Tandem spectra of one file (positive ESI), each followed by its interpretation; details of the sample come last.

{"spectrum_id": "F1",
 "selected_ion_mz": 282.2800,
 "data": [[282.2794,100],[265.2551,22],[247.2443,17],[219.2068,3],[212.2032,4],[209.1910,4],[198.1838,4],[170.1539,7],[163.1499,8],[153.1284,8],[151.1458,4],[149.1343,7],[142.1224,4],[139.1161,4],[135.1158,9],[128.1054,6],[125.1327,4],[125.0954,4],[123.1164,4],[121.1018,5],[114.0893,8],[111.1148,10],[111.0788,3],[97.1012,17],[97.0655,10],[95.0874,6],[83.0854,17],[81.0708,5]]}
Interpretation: Composition C18H36NO+; not identified further. RT 6.4 min.

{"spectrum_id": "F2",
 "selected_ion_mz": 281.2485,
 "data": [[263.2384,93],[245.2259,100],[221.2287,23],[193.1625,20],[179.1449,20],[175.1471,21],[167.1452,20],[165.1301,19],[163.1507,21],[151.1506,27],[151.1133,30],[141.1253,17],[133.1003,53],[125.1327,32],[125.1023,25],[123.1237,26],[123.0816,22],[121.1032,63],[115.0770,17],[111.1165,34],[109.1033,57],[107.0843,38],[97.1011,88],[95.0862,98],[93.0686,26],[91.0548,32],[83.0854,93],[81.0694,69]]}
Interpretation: Ion C18H33O2+, likely [M+H]+ of C18H32O2; structure open. RT 6.5 min.

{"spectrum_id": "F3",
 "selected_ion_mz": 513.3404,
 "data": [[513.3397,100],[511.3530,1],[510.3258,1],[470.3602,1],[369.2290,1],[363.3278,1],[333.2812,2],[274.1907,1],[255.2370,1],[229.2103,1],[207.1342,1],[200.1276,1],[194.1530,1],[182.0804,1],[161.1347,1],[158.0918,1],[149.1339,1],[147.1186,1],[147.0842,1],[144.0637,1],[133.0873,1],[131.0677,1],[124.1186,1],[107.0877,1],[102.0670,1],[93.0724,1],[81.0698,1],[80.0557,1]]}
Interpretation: Composition C26H50NaO8+; not identified further. This scan alone may not settle the call. RT 6.5 min.

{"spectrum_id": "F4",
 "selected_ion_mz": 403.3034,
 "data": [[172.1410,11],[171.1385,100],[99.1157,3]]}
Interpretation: Fragments with one fitting formula: 171.1385 C10H19O2+. RT 6.5 min.

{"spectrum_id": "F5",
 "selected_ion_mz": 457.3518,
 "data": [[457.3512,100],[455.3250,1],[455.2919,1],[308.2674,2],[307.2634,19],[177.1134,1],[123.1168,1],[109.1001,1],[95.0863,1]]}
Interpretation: Composition C24H50NaO6+; not identified further. This ion alone may not settle the call. RT 6.6 min.

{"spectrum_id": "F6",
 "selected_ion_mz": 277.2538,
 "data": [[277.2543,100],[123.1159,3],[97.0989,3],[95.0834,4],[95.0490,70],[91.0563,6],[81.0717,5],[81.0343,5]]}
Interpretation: Tentative composition C19H33O+. This scan alone may not settle the call. RT 6.6 min.
Peak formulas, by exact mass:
  81.0343 C5H5O+ (loss of C14H28)
  95.0490 C6H7O+ (loss of C13H26)
  277.2543 C19H33O+ (precursor)

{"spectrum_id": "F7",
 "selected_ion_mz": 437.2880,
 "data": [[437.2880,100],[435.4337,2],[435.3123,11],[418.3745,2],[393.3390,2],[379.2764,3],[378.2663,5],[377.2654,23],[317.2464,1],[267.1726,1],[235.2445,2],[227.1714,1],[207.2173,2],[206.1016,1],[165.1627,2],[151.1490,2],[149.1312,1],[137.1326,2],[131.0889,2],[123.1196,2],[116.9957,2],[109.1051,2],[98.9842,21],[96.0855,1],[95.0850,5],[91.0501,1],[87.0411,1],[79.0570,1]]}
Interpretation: Tentative composition C23H42NaO6+. RT 6.6 min.
Peak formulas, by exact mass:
  95.0850 C7H11+
  137.1326 C10H17+
  151.1490 C11H19+
  377.2654 C21H38NaO4+ (loss of C2H4O2)
  437.2880 C23H42NaO6+ (precursor)

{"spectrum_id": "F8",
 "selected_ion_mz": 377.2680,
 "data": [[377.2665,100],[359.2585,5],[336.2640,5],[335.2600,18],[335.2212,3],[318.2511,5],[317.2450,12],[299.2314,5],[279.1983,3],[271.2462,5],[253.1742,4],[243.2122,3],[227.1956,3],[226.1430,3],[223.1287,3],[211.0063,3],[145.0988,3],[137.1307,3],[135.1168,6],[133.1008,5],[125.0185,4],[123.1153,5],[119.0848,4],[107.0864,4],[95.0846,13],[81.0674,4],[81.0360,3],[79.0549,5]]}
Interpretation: Tentative composition C21H38NaO4+. This ion alone may not settle the call. RT 6.7 min.

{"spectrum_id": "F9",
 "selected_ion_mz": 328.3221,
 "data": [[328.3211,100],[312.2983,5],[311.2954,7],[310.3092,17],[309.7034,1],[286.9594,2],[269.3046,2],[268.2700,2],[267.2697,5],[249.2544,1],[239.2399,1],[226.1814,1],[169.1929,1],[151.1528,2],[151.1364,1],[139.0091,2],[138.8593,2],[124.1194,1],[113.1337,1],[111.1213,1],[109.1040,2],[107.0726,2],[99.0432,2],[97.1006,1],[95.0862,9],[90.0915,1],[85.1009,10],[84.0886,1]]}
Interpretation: [M+H]+ of C20H41NO2; a weak lead is NAE 18:0, CCCCCCCCCCCCCCCCCC(=O)NCCO or something close to it. RT 6.7 min.
Peak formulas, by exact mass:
  85.1009 C6H13+
  90.0915 C4H12NO+
  95.0862 C7H11+
  97.1006 C7H13+
  99.0432 C5H7O2+
  267.2697 C18H35O+ (loss of C2H7NO)
  310.3092 C20H40NO+ (loss of H2O)
  311.2954 C20H39O2+ (loss of NH3)
  328.3211 C20H42NO2+ (precursor)
Ranked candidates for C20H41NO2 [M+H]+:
  NAE 18:0, CCCCCCCCCCCCCCCCCC(=O)NCCO, p=0.56
  something else, p=0.44

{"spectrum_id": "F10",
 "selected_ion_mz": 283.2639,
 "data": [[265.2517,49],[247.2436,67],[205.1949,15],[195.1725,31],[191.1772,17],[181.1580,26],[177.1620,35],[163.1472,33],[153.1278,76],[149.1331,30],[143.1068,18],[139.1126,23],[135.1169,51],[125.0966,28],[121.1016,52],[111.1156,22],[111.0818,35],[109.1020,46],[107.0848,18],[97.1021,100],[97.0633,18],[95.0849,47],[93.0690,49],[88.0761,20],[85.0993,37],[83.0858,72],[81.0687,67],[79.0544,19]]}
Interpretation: Fragments with one fitting formula: 153.1278 C10H17O+, 143.1068 C8H15O2+, 139.1126 C9H15O+, 125.0966 C8H13O+, 109.1020 C8H13+, 97.1021 C7H13+, 95.0849 C7H11+, 83.0858 C6H11+, 79.0544 C6H7+. RT 7.1 min.

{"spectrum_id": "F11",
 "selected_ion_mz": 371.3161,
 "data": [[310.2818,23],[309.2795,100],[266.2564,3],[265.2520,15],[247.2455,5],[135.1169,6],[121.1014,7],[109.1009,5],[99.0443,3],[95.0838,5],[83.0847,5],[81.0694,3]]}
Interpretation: [M+H]+ of C22H42O4; a weak lead is 2-(2-hydroxyethoxy)ethyl (Z)-octadec-9-enoate, CCCCCCCCC=CCCCCCCCC(=O)OCCOCCO or something close to it. Likely class: Fatty Acyls. RT 7.1 min.
Peak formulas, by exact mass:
  83.0847 C6H11+
  109.1009 C8H13+
  121.1014 C9H13+
  135.1169 C10H15+
  265.2520 C18H33O+ (loss of C4H10O3)
  309.2795 C20H37O2+ (loss of C2H6O2)
Ranked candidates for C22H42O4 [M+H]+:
  2-(2-hydroxyethoxy)ethyl (Z)-octadec-9-enoate, CCCCCCCCC=CCCCCCCCC(=O)OCCOCCO, p=0.55
  something else, p=0.45

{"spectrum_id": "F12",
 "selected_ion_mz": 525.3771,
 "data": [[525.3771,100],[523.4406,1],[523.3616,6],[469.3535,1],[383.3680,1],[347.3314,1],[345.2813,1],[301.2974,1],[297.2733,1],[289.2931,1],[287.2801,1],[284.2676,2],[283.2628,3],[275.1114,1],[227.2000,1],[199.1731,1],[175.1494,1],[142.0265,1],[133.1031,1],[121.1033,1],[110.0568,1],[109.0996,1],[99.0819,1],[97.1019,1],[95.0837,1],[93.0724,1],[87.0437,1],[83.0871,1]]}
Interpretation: Composition C28H54NaO7+; not identified further. This ion alone may not settle the call. RT 7.2 min.

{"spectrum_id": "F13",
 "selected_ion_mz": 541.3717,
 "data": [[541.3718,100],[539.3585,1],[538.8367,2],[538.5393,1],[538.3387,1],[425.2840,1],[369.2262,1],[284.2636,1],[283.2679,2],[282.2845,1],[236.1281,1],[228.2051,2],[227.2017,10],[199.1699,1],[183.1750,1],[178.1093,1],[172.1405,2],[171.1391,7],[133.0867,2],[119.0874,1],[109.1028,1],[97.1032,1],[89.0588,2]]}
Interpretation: [M+Na]+ of C28H54O8; a weak lead is CCCCCCCCCCCCCCCCCC(=O)OCCOCCOCCOCCOCC(=O)O or something close to it. This scan alone may not settle the call. RT 7.2 min.
Peak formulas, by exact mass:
  171.1391 C10H19O2+
  183.1750 C12H23O+
  199.1699 C12H23O2+
  227.2017 C14H27O2+
  369.2262 C18H34NaO6+ (loss of C10H20O2)
  541.3718 C28H54NaO8+ (precursor)
Ranked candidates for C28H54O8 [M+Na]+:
  CCCCCCCCCCCCCCCCCC(=O)OCCOCCOCCOCCOCC(=O)O, p=0.69
  something else, p=0.31

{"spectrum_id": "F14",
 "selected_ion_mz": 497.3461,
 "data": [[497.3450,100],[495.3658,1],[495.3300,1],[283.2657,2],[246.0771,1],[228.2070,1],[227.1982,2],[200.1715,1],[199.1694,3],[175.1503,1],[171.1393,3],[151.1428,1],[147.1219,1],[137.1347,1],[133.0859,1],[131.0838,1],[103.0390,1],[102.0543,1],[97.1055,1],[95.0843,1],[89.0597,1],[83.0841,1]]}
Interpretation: Composition C26H50NaO7+; not identified further. This ion alone may not settle the call. RT 7.2 min.

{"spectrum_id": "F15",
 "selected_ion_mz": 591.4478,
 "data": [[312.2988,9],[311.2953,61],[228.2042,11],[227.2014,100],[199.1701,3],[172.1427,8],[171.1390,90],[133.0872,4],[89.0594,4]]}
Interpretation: Likely CCCCCCCCCCCC(=O)OCCOCCOCCOCCOCCOCCOC(=O)CCCCCCC or a close isomer (C32H62O9, [M+H]+). RT 7.7 min.
Peak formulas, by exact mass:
  171.1390 C10H19O2+
  227.2014 C14H27O2+
  311.2953 C20H39O2+
Ranked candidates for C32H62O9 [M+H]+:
  CCCCCCCCCCCC(=O)OCCOCCOCCOCCOCCOCCOC(=O)CCCCCCC, p=0.71
  CCCCCCCCCCCC(=O)OCCOCCOCCOCCOCCOCCOC(=O)C(CC)CCCC, p=0.03
  something else, p=0.26

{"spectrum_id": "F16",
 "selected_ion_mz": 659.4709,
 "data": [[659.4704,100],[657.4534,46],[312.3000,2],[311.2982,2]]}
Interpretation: Ion C34H68NaO10+, likely [M+Na]+ of C34H68O10; structure open. RT 7.7 min.

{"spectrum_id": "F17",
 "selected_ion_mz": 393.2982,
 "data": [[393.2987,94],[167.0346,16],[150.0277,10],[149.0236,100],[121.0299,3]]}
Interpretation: Ion C22H42NaO4+, likely [M+Na]+ of C22H42O4; structure open. RT 7.8 min.

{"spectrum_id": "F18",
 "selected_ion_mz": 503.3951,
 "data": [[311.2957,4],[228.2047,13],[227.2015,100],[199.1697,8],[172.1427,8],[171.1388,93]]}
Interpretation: [M+H]+ of C28H54O7; a weak lead is CCCCCCCCCCCC(=O)OCCOCCOCCOCCOC(=O)CCCCCCC or something close to it. RT 7.8 min.
Peak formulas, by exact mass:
  171.1388 C10H19O2+
  199.1697 C12H23O2+
  227.2015 C14H27O2+
Ranked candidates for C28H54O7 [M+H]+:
  CCCCCCCCCCCC(=O)OCCOCCOCCOCCOC(=O)CCCCCCC, p=0.67
  something else, p=0.33

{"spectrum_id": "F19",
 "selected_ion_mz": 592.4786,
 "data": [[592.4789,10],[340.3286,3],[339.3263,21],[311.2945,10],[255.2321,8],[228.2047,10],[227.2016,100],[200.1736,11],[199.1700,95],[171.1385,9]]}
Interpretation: Ion C32H66NO8+, likely [M+NH4]+ of C32H62O8; structure open. This scan alone may not settle the call. RT 8.2 min.
Peak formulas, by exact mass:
  171.1385 C10H19O2+
  199.1700 C12H23O2+
  227.2016 C14H27O2+
  255.2321 C16H31O2+
  311.2945 C20H39O2+
  339.3263 C22H43O2+
  592.4789 C32H66NO8+ (precursor)
Ranked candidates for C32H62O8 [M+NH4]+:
  CCCCCCCCCCCCCC(=O)OCCOCCOCCOCCOCCOC(=O)CCCCCCC (in silico), p=0.15
  CCCCCCCCCCCC(=O)OCCOCCOCCOCCOCCOC(=O)CCCCCCCCC, p=0.03
  something else, p=0.82

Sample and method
Species: Homo sapiens
MS platform: maXis
Extract: 90% ethanol
Material: feces (swab extract)
Dataset: AMG 500 09202016
